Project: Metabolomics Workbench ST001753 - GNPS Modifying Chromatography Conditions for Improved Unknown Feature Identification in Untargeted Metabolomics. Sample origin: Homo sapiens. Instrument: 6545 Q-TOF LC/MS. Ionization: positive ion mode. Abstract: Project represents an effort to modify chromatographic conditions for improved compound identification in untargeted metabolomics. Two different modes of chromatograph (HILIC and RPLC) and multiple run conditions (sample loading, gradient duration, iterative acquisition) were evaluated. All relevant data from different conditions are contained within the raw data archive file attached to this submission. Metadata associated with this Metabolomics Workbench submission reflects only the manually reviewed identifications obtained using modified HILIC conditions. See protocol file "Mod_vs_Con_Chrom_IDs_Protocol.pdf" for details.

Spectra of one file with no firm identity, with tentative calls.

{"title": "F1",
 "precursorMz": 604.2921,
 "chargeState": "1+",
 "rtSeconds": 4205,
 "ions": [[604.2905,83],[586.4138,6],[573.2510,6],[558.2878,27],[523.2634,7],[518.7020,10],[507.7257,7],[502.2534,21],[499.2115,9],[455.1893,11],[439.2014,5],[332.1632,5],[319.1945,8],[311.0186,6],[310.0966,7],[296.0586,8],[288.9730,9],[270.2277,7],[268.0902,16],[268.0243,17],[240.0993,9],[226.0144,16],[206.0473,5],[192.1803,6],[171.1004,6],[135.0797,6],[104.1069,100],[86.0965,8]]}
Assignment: Fragments with one fitting formula: 104.1069 C5H14NO+, 86.0965 C5H12N+. No formula scored well. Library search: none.

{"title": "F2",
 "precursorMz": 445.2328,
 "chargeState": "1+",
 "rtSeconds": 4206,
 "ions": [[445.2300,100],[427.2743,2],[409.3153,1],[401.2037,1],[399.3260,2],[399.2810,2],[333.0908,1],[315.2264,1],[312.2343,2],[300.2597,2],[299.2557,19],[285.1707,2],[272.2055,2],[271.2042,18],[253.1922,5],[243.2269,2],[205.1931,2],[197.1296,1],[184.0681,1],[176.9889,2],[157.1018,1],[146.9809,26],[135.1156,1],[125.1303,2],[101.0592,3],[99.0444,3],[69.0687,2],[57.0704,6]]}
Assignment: Fragments with one fitting formula: 101.0592 C5H9O2+, 99.0444 C5H7O2+. No formula scored well. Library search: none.

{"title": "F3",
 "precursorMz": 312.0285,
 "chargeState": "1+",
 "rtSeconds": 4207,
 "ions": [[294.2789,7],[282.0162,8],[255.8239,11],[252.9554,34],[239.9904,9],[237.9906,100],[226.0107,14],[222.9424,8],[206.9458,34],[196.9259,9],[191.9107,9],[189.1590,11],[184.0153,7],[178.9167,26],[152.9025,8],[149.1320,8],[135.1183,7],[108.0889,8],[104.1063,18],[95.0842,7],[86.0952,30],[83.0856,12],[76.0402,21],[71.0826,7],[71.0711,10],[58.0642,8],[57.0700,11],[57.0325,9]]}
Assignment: Losses from the precursor: C3H9N to 252.9554. Fragments with one fitting formula: 83.0856 C6H11+, 57.0700 C4H9+. No formula scored well. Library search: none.

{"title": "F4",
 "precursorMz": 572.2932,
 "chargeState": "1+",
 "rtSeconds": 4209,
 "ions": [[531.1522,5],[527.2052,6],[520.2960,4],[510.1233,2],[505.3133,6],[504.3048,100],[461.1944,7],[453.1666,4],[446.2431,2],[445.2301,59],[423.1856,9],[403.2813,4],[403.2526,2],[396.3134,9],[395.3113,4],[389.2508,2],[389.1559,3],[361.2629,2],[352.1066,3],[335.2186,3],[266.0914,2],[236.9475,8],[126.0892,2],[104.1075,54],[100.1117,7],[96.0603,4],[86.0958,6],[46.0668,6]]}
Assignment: Ion formula probably C25H42N5O10+. This spectrum alone may not be enough to confirm it. Confidence 0.66.
Peak formulas, by exact mass: 86.0958 C5H12N+ | 100.1117 C6H14N+ | 104.1075 C5H14NO+ | 423.1856 C19H27N4O7+

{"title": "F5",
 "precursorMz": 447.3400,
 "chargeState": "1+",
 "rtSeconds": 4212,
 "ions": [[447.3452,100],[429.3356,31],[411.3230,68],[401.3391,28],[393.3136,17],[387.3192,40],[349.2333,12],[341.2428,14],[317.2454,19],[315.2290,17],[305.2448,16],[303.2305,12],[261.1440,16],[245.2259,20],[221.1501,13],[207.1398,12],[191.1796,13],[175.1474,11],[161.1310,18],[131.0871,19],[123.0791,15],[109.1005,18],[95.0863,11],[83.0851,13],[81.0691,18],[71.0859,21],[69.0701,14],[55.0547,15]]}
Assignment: Losses from the precursor: C2H4O2 to 387.3192. Fragments with one fitting formula: 83.0851 C6H11+, 71.0859 C5H11+, 69.0701 C5H9+. No formula scored well. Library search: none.

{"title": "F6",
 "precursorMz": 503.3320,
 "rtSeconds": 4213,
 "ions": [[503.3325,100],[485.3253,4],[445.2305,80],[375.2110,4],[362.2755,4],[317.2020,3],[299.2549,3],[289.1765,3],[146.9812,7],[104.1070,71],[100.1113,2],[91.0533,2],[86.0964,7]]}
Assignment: Fragments with one fitting formula: 104.1070 C5H14NO+, 86.0964 C5H12N+. No formula scored well. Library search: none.

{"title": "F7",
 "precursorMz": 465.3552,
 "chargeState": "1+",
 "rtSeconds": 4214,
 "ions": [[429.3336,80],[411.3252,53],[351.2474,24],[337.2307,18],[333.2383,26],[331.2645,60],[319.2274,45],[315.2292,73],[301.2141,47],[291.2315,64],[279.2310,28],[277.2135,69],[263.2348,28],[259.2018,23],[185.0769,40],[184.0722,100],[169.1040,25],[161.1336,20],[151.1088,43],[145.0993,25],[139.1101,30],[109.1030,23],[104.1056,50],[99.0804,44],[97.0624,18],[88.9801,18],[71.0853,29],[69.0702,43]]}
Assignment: Losses from the precursor: 2 H2O to 429.3336. Fragments with one fitting formula: 99.0804 C6H11O+, 71.0853 C5H11+, 69.0702 C5H9+. No formula scored well. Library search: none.

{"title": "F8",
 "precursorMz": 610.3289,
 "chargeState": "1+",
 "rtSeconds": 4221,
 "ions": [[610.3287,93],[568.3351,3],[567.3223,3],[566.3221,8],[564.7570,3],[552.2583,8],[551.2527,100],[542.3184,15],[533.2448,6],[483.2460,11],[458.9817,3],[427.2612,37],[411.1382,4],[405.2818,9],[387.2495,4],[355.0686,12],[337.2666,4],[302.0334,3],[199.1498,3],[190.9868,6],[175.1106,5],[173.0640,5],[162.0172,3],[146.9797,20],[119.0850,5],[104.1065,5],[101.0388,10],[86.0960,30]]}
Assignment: Fragments with one fitting formula: 101.0388 C8H5+, 86.0960 C5H12N+. No formula scored well. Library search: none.
